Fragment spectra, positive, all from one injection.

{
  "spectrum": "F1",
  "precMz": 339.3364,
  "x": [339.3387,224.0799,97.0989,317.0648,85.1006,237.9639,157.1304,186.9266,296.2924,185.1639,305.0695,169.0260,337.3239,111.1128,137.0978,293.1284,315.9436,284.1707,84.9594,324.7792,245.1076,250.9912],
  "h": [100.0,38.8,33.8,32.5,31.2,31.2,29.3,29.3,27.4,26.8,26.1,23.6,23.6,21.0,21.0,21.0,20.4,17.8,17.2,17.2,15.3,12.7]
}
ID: Low-mass fragments fit 137.0978 C9H13O+, 85.1006 C6H13+. Formula: undetermined. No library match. Retention time: 358 s.

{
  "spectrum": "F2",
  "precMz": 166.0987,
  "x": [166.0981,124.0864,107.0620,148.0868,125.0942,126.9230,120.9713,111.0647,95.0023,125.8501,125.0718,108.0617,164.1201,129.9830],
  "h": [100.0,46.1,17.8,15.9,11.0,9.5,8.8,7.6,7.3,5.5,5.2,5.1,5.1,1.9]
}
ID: Best ion formula, uncertain: C8H12N3O+. Confidence 0.52. Retention time: 597 s.
Ranked candidates for C8H11N3O [M+H]+: N-(4,6-dimethylpyrimidin-2-yl)acetamide, CC(=O)Nc1nc(C)cc(C)n1, p=19% | none of these, p=81%

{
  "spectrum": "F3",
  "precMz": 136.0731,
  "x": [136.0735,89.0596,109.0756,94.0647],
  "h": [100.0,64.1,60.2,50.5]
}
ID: The ion is C6H11NNaO+. Another ion of the same compound would help confirm this. Retention time: 579 s.

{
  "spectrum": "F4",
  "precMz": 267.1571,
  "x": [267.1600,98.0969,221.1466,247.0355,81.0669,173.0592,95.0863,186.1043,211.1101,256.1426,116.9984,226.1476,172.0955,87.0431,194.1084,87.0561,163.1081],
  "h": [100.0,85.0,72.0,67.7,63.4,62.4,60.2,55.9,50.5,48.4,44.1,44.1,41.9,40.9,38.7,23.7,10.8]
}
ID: Low-mass fragments fit 98.0969 C6H12N+, 95.0863 C7H11+, 87.0431 C4H7O2+. Formula: undetermined. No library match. Retention time: 367 s.

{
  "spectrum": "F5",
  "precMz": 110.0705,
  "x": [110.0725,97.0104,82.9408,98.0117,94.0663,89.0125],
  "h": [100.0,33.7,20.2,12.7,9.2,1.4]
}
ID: Best ion formula, uncertain: C5H8N3+. A better scan would help confirm this. Retention time: 540 s.

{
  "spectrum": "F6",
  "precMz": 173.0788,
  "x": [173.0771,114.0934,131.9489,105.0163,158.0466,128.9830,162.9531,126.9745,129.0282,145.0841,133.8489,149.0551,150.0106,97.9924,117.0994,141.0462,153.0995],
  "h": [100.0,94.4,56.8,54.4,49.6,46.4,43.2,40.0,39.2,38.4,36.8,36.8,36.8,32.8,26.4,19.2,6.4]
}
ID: Neutral losses: CO to 145.0841, C5H8 to 105.0163. Formula: undetermined. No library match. Retention time: 318 s.

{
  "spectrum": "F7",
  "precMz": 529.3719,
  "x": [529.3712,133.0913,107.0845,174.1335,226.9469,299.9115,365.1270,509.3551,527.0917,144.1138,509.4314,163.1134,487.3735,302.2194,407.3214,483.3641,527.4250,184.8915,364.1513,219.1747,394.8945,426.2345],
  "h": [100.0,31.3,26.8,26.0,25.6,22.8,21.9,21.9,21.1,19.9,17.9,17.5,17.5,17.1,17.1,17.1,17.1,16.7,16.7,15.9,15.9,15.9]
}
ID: Neutral losses: CH2O2 to 483.3641. Low-mass fragments fit 163.1134 C11H15O+. Formula: undetermined. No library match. Retention time: 478 s.

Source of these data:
MS platform: maXis
Run details: run type: blank; method: C18 reversed-phase, positive mode, maXis
Title: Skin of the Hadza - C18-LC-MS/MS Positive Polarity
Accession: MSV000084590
